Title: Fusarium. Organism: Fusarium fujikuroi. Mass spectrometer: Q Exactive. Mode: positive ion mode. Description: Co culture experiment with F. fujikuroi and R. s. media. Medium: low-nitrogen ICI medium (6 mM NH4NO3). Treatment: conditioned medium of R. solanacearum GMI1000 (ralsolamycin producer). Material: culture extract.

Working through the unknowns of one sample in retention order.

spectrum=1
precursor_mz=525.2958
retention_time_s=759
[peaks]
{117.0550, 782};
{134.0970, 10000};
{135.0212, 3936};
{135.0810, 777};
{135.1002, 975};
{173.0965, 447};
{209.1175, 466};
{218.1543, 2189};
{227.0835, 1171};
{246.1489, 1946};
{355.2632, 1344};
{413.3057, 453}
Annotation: Low-mass fragments fit 135.0810 C9H11O+, 134.0970 C9H12N+, 117.0550 C5H9O3+. No confident formula. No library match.

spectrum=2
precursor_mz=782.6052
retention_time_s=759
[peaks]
{57.0346, 3296} <C3H5O+>;
{57.0710, 6934} <C4H9+>;
{67.0552, 674} <C5H7+>;
{69.0709, 548} <C5H9+>;
{71.0866, 10000} <C5H11+>;
{72.0899, 524};
{81.0706, 762} <C6H9+>;
{83.0864, 417} <C6H11+>;
{85.1020, 6919} <C6H13+>;
{93.0707, 536} <C7H9+>;
{95.0864, 681} <C7H11+>;
{99.1177, 992} <C7H15+>;
{107.0861, 458} <C8H11+>;
{113.1329, 530} <C8H17+>;
{358.3105, 829} <C24H40NO+>;
{389.3055, 688} <C25H41O3+>;
{390.3085, 419};
{641.5870, 772} <C43H77O3+ loss of C2H8NO4P>
Annotation: Ion formula probably C45H85NO7P+. Class: Glycerophospholipids. Confidence 0.78.

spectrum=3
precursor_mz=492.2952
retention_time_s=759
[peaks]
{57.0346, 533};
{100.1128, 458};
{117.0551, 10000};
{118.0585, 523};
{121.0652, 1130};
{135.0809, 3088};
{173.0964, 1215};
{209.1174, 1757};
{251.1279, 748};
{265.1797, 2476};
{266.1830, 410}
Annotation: Formula candidates: C27H42NO7+, score 0.68. Assuming C27H42NO7+: assigned ions: 265.1797 C16H25O3+, 251.1279 C14H19O4+, 209.1174 C12H17O3+, 173.0964 C12H13O+, 135.0809 C9H11O+, 121.0652 C8H9O+, 117.0551 C5H9O3+, 100.1128 C6H14N+, 57.0346 C3H5O+. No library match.

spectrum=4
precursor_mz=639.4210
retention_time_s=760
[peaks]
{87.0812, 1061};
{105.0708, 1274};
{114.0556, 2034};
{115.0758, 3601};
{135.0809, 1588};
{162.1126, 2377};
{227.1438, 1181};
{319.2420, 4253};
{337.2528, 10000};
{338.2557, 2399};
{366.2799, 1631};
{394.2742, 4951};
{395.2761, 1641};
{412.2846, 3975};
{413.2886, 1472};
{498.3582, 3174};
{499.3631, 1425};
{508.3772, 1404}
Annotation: Low-mass fragments fit 135.0809 C9H11O+, 115.0758 C6H11O2+, 114.0556 C5H8NO2+, 105.0708 C8H9+, 87.0812 C5H11O+. Formula candidates: C34H59N2O9+, score 0.19. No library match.

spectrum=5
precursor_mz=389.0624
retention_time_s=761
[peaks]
{57.0711, 939};
{60.0455, 1840};
{71.0866, 1694} <C5H11+>;
{81.0706, 758} <C6H9+>;
{89.0606, 3503} <C4H9O2+>;
{95.0864, 988} <C7H11+>;
{100.1127, 561};
{101.0602, 588} <C5H9O2+>;
{105.0706, 825} <C8H9+>;
{109.1017, 676} <C8H13+>;
{115.0757, 633} <C6H11O2+>;
{133.0866, 2122} <C6H13O3+>;
{149.0236, 10000} <C8H5O3+>;
{167.0342, 852} <C8H7O4+>;
{177.1122, 463};
{283.2822, 638};
{301.2924, 920};
{389.0630, 7983} <precursor>
Annotation: C17H18KO8+; most likely C17H18O8 as [M+K]+. No structure assigned. A better scan would help confirm this. Confidence 0.72.

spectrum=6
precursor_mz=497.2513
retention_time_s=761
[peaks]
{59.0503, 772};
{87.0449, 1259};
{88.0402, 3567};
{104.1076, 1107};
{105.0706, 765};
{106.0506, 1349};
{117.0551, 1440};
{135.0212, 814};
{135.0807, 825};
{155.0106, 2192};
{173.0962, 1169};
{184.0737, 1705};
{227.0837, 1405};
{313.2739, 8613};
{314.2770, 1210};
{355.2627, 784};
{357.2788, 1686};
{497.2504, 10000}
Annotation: Low-mass fragments fit 135.0807 C9H11O+, 117.0551 C5H9O3+, 106.0506 C3H8NO3+, 105.0706 C8H9+, 104.1076 C5H14NO+, 88.0402 C3H6NO2+, 87.0449 C4H7O2+. No confident formula. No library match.

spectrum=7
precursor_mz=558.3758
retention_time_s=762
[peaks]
{59.0503, 256} <C3H7O+>;
{87.0449, 1490} <C4H7O2+>;
{100.1131, 259} <C6H14N+>;
{105.0706, 143} <C8H9+>;
{135.0808, 231} <C9H11O+>;
{209.1166, 248};
{211.1114, 208} <C15H15O+>;
{213.1281, 151} <C15H17O+>;
{227.0841, 308};
{239.1069, 184} <C16H15O2+>;
{246.0746, 301} <C11H13NNaO4+>;
{413.2676, 215} <C24H38NaO4+ loss of C7H15NO2>;
{417.3354, 246};
{438.1897, 222};
{453.1956, 155};
{499.3040, 191} <C28H44NaO6+ loss of C3H9N>;
{556.3234, 160};
{558.3770, 10000} <precursor>
Annotation: C31H53NNaO6+; most likely C31H53NO6 as [M+Na]+. No structure assigned. Class: Steroids and steroid derivatives. This ion alone may not settle the call. Confidence 0.88.

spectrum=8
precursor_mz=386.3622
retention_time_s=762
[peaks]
{60.0455, 10000} <C2H6NO+>;
{71.0865, 534} <C5H11+>;
{74.0610, 822} <C3H8NO+>;
{81.0707, 863} <C6H9+>;
{89.0606, 1952};
{95.0863, 762} <C7H11+>;
{105.0704, 577} <C8H9+>;
{109.1017, 633} <C8H13+>;
{130.1231, 3443} <C7H16NO+>;
{133.0864, 1387};
{270.2792, 647} <C17H36NO+ loss of C6H12O2>;
{282.2793, 5248} <C18H36NO+ loss of C5H12O2>;
{283.2833, 1017};
{300.2899, 5412} <C18H38NO2+ loss of C5H10O>;
{301.2928, 1243};
{368.3511, 503};
{370.0672, 626};
{386.3627, 2201} <precursor>
Annotation: Likely the lipid Cer 23:0;O2 (C23H47NO3, [M+H]+). Confidence 0.77.

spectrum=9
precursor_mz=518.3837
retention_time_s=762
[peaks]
{87.0813, 3459} <C5H11O+>;
{89.0605, 7466};
{100.1129, 2340} <C6H14N+>;
{105.0706, 4104} <C8H9+>;
{117.0550, 6860} <C5H9O3+>;
{133.0865, 4199};
{135.0446, 5073} <C8H7O2+>;
{135.0809, 6802} <C9H11O+>;
{162.1127, 5376} <C7H16NO3+>;
{173.0964, 10000} <C12H13O+>;
{209.1170, 3320} <C12H17O3+>;
{295.2415, 2329} <C22H31+>;
{307.2039, 1927};
{321.2581, 4895};
{339.2685, 6304} <C24H35O+ loss of C7H17NO4>;
{379.2843, 5718} <C23H39O4+ loss of C8H13NO>;
{396.2897, 6577} <C23H40O5+•>;
{397.2948, 1993}
Annotation: Ion formula probably C31H52NO5+. Confidence 0.70.

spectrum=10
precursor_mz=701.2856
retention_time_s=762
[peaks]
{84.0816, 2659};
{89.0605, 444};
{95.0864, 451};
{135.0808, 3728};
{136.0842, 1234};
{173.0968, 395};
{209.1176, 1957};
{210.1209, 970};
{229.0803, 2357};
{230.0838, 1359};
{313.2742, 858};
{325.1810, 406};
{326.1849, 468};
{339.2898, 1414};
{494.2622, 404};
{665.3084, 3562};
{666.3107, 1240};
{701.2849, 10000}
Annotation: Low-mass fragments fit 135.0808 C9H11O+, 95.0864 C7H11+, 89.0605 C4H9O2+, 84.0816 C5H10N+. Often a marker: 84.0816 (lysine or pipecolate immonium); isomers are possible. No confident formula. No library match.

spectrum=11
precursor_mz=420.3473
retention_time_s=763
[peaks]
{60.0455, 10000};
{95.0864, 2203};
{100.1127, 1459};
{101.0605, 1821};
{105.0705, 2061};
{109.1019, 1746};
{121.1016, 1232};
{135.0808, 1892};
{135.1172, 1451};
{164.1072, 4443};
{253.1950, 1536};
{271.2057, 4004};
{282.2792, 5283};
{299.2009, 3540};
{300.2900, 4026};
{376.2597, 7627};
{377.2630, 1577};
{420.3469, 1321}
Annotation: Low-mass fragments fit 135.1172 C10H15+, 135.0808 C9H11O+, 121.1016 C9H13+, 109.1019 C8H13+, 105.0705 C8H9+, 101.0605 C5H9O2+, 100.1127 C6H14N+, 95.0864 C7H11+. No confident formula. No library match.

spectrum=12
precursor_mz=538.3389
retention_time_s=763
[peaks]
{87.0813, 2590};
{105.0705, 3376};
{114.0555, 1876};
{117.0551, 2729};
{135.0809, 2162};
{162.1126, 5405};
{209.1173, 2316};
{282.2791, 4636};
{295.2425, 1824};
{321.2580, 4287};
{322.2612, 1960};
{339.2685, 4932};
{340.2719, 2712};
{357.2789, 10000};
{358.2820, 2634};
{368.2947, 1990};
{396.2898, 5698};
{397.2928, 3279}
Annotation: Low-mass fragments fit 135.0809 C9H11O+, 117.0551 C5H9O3+, 114.0555 C5H8NO2+, 105.0705 C8H9+, 87.0813 C5H11O+. No confident formula. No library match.

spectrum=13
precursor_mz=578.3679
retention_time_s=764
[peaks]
{76.0403, 3672} <C2H6NO2+>;
{89.0606, 2522};
{100.1129, 5190} <C6H14N+>;
{105.0706, 3901} <C8H9+>;
{115.0758, 2883} <C6H11O2+>;
{117.0550, 5127} <C5H9O3+>;
{135.0807, 4023} <C9H11O+>;
{145.0864, 2703} <C7H13O3+>;
{165.0548, 2891} <C9H9O3+>;
{173.0963, 5986} <C12H13O+>;
{186.2219, 3040} <C12H28N+>;
{209.1337, 2998} <C16H17+>;
{227.1433, 4141} <C16H19O+>;
{319.2428, 6450};
{337.2531, 10000} <C24H33O+>;
{338.2562, 2534};
{412.2843, 7090} <C26H38NO3+ loss of C6H14O5>;
{576.3008, 7026}
Annotation: Ion formula probably C32H52NO8+. Confidence 0.70.

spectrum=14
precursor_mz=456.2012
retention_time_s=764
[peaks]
{135.0809, 969} <C9H11O+>;
{170.0449, 762} <C7H8NO4+>;
{173.0963, 589} <C12H13O+>;
{183.1173, 939} <C14H15+>;
{185.1327, 422} <C14H17+>;
{211.1120, 825} <C15H15O+>;
{213.1276, 3887} <C15H17O+>;
{214.1310, 804};
{239.1067, 10000} <C16H15O2+>;
{240.1100, 2166};
{396.2872, 1641};
{397.2904, 586}
Annotation: Ion formula probably C25H30NO7+. Confidence 0.53.

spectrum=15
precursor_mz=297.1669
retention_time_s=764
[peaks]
{67.0552, 903} <C5H7+>;
{69.0709, 2480} <C5H9+>;
{71.0865, 847} <C5H11+>;
{81.0707, 1743} <C6H9+>;
{83.0866, 984} <C6H11+>;
{95.0863, 1598} <C7H11+>;
{99.0811, 997} <C6H11O+ loss of C8H15NaO4>;
{105.0706, 10000} <C8H9+ loss of C6H17NaO5>;
{106.0738, 956};
{109.1018, 1554} <C8H13+ loss of C6H13NaO5>;
{121.1016, 1324} <C9H13+ loss of C5H13NaO5>;
{123.1174, 1874} <C9H15+ loss of C5H11NaO5>;
{135.1170, 850} <C10H15+ loss of C4H11NaO5>;
{147.1167, 765} <C11H15+ loss of C3H11NaO5>;
{157.0862, 2546} <C8H13O3+ loss of C6H13NaO2>;
{159.1171, 776} <C12H15+ loss of C2H11NaO5>;
{279.2323, 867};
{297.1672, 7124} <precursor>
Annotation: C14H26NaO5+; most likely C14H26O5 as [M+Na]+. No structure assigned. This ion alone may not settle the call. Confidence 0.89.

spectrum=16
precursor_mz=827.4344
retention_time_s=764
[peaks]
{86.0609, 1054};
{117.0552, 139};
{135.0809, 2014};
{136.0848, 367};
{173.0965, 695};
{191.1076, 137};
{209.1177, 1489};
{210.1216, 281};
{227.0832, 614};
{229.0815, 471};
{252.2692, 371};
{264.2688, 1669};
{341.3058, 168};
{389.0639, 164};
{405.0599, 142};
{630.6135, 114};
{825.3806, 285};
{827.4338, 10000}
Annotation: Low-mass fragments fit 135.0809 C9H11O+, 117.0552 C5H9O3+, 86.0609 C4H8NO+. No confident formula. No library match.

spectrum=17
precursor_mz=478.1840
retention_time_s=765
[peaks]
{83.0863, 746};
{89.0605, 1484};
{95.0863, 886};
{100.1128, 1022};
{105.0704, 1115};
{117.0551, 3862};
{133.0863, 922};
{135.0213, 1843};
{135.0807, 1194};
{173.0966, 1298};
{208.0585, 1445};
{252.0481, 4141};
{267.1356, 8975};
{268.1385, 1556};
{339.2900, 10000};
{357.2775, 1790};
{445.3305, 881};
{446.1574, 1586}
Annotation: Low-mass fragments fit 133.0863 C6H13O3+, 117.0551 C5H9O3+, 105.0704 C8H9+, 100.1128 C6H14N+, 95.0863 C7H11+, 89.0605 C4H9O2+, 83.0863 C6H11+. No confident formula. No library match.

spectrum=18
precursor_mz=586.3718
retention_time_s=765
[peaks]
{87.0447, 265} <C4H7O2+>;
{89.0605, 1307};
{100.1128, 398} <C6H14N+>;
{101.0604, 257} <C5H9O2+>;
{105.0705, 1705} <C8H9+>;
{115.0759, 483} <C6H11O2+>;
{121.0650, 547} <C8H9O+>;
{133.0864, 562};
{135.0809, 276} <C9H11O+>;
{147.0810, 255} <C10H11O+>;
{173.0967, 271} <C12H13O+>;
{225.1280, 235} <C16H17O+>;
{411.1993, 425};
{454.2951, 281} <C26H41NNaO4+ loss of C6H12O3>;
{472.3035, 4026} <C26H43NNaO5+ loss of C6H10O2>;
{473.3073, 1193};
{526.3522, 267} <C30H49NNaO5+ loss of C2H4O2>;
{586.3721, 10000} <precursor>
Annotation: Ion formula probably C32H53NNaO7+. This ion alone may not settle the call. Confidence 0.63.

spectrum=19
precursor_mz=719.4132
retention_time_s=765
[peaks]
{57.0710, 811} <C4H9+>;
{71.0866, 1366} <C5H11+>;
{84.0816, 10000} <C5H10N+>;
{85.1020, 1000} <C6H13+>;
{95.0863, 945} <C7H11+>;
{117.0551, 8032} <C5H9O3+>;
{131.0498, 941} <C9H7O+>;
{135.0445, 4358} <C8H7O2+>;
{135.0810, 1182} <C9H11O+>;
{140.0708, 1173} <C7H10NO2+>;
{158.0839, 1235} <C10H10N2+•>;
{160.0761, 983} <C10H10NO+>;
{173.0964, 8589} <C12H13O+>;
{209.1177, 1060} <C12H17O3+>;
{251.1280, 893} <C14H19O4+>;
{259.1442, 1175} <C15H19N2O2+>;
{311.2326, 823};
{579.5355, 2944}
Annotation: Ion formula probably C39H55N6O7+. Confidence 0.54.

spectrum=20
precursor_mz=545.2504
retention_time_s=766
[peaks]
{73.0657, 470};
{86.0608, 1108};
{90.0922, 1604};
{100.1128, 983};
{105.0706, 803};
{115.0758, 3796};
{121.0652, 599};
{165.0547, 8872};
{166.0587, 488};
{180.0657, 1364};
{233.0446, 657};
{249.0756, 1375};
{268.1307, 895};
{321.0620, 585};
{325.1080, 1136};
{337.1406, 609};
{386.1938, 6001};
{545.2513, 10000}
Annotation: Low-mass fragments fit 121.0652 C8H9O+, 115.0758 C6H11O2+, 105.0706 C8H9+, 100.1128 C6H14N+, 90.0922 C4H12NO+, 86.0608 C4H8NO+, 73.0657 C4H9O+. No confident formula. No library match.

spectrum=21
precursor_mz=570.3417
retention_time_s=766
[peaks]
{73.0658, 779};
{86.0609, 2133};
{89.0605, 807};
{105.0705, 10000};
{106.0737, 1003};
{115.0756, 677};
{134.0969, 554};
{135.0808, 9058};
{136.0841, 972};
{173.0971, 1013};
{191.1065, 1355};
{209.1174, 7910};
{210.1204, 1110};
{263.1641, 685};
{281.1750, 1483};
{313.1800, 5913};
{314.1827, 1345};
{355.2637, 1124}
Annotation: Low-mass fragments fit 135.0808 C9H11O+, 134.0969 C9H12N+, 115.0756 C6H11O2+, 105.0705 C8H9+, 89.0605 C4H9O2+, 86.0609 C4H8NO+, 73.0658 C4H9O+. No confident formula. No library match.

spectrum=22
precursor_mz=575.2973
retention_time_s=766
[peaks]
{73.0293, 461} <C3H5O2+>;
{89.0607, 544};
{100.1128, 1859};
{101.0606, 345} <C5H9O2+>;
{115.0756, 326} <C6H11O2+>;
{117.0548, 313} <C5H9O3+>;
{121.0652, 177} <C8H9O+>;
{133.0865, 345};
{135.0810, 486} <C9H11O+>;
{165.0545, 178} <C9H9O3+>;
{173.0964, 713} <C12H13O+>;
{196.0603, 504};
{209.1178, 367} <C12H17O3+>;
{227.0843, 297} <C13H16KO+>;
{485.3229, 581};
{486.3240, 257};
{515.2699, 182};
{575.2981, 10000} <precursor>
Annotation: Ion formula probably C30H48KO8+. This ion alone may not settle the call. Confidence 0.71.

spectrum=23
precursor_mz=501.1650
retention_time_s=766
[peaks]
{105.0707, 3687} <C8H9+>;
{117.0551, 3105} <C5H9O3+>;
{135.0808, 4048} <C9H11O+>;
{159.0649, 2817} <C7H11O4+>;
{173.0964, 6392} <C12H13O+>;
{174.0996, 3831};
{213.1285, 3843} <C15H17O+>;
{227.0837, 2952};
{229.0805, 7935};
{230.0840, 7378};
{239.1065, 10000} <C16H15O2+>;
{337.2530, 4167};
{380.1498, 8965};
{405.1668, 3232};
{441.1452, 4290} <C23H27ClNaO5+ loss of C2H4O2>;
{441.3003, 7163};
{465.1872, 6978};
{501.1671, 9844} <precursor>
Annotation: Tentatively CC(=O)OCC(COc1ccc(C(C)(C)c2ccc(OCC(O)CCl)cc2)cc1)OC(C)=O or a related isomer (C25H31ClO7, [M+Na]+). Class: Benzene and substituted derivatives. This ion alone may not settle the call. Confidence 0.52.

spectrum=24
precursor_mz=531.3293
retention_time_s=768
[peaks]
{67.0553, 290} <C5H7+>;
{81.0709, 346} <C6H9+>;
{93.0707, 264} <C7H9+>;
{95.0862, 255} <C7H11+>;
{100.1128, 247};
{105.0706, 327} <C8H9+>;
{109.0289, 487} <C6H5O2+>;
{135.0810, 247} <C9H11O+>;
{139.0393, 557} <C7H7O3+>;
{165.0547, 545} <C9H9O3+>;
{167.0341, 309} <C8H7O4+>;
{209.1177, 323} <C12H17O3+>;
{237.1113, 402} <C11H18NaO4+>;
{389.3051, 1345};
{390.3087, 494};
{471.3079, 330} <C27H44NaO5+ loss of C2H4O2>;
{495.2329, 591};
{531.3292, 10000} <precursor>
Annotation: C29H48NaO7+; most likely C29H48O7 as [M+Na]+. No structure assigned. Confidence 0.75.

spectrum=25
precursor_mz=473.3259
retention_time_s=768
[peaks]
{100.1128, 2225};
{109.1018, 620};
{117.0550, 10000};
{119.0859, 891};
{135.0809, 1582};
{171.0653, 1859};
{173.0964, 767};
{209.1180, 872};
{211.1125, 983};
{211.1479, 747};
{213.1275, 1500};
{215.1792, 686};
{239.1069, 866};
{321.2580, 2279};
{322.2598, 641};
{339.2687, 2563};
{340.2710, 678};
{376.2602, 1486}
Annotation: Low-mass fragments fit 135.0809 C9H11O+, 119.0859 C9H11+, 117.0550 C5H9O3+, 109.1018 C8H13+, 100.1128 C6H14N+. No confident formula. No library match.
